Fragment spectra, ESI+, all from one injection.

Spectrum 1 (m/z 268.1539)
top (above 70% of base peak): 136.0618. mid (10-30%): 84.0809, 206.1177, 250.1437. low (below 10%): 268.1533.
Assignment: Neutral losses: H2O to 250.1437. Small ions: 136.0618 C5H6N5+, 84.0809 C5H10N+. Often a marker: 136.0618 (protonated adenine), 84.0809 (lysine or pipecolate immonium); isomers are possible. tR 2.9 min.

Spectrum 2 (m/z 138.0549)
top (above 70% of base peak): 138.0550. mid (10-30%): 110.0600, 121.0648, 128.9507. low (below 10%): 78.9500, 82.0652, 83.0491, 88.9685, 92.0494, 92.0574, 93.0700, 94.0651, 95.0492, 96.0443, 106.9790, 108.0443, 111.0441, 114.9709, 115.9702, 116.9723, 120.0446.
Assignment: Composition C7H8NO2+; not identified further. tR 2.9 min.

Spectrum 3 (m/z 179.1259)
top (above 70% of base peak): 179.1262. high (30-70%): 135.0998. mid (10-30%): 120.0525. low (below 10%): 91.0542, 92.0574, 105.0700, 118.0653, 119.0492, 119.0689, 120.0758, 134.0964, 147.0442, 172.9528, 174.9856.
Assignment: Composition C11H16NO+; not identified further. What was isolated is the M+1 isotope of that ion. tR 4.2 min.

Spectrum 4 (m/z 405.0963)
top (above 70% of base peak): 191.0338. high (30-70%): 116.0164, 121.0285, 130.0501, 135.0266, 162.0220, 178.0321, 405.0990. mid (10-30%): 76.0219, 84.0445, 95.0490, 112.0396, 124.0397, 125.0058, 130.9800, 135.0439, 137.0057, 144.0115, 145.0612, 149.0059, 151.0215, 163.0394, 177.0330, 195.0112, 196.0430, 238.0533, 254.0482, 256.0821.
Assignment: Small ions: 145.0612 C5H9N2O3+, 130.0501 C5H8NO3+, 124.0397 C6H6NO2+, 112.0396 C5H6NO2+, 95.0490 C6H7O+, 84.0445 C4H6NO+. Often a marker: 84.0445 (glutamate or glutamine fragment); isomers are possible. Tentative formulas, best first: C15H21N2O9S+ 0.27. tR 5.0 min.

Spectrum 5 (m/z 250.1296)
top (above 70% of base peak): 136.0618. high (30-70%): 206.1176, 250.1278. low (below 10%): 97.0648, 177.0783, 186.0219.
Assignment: Small ions: 136.0618 C5H6N5+, 97.0648 C6H9O+. Often a marker: 136.0618 (protonated adenine); isomers are possible. tR 5.2 min.

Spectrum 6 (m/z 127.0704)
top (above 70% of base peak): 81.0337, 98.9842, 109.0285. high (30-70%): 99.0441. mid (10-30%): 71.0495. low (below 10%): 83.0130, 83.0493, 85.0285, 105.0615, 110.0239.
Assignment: Unassigned. tR 6.5 min.

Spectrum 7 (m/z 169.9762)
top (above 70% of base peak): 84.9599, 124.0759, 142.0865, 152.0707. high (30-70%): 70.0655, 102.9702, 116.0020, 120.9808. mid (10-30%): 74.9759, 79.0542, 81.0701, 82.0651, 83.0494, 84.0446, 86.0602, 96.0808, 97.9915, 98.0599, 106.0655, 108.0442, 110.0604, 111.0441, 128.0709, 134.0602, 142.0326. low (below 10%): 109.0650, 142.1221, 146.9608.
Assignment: Not annotated. tR 6.7 min.

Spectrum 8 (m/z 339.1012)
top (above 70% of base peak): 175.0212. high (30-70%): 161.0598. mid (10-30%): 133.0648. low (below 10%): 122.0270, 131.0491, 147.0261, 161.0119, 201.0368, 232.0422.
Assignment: Tentative formulas, best first: C15H19N2O5S+ 0.76. Top candidate: [M+H]+ of C15H18N2O5S. If C15H19N2O5S+: fragments: 232.0422 C12H10NO2S+, 201.0368 C12H9OS+, 175.0212 C10H7OS+, 161.0598 C10H9O2+, 147.0261 C9H7S+, 133.0648 C9H9O+, 131.0491 C9H7O+, 122.0270 C3H8NO2S+. tR 6.7 min.

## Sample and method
Species: Solanum lycopersicum
Acquired on: Q Exactive
Study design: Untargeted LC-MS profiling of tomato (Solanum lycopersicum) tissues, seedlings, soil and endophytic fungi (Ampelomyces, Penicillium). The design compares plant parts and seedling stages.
Sample: extract: methanol-water (1:1); method: Scherzo column, positive ESI, Q Exactive; material: Leaves
Project: Tomato Endophyte Positive Mode
Keywords: Tomato, Endophyte
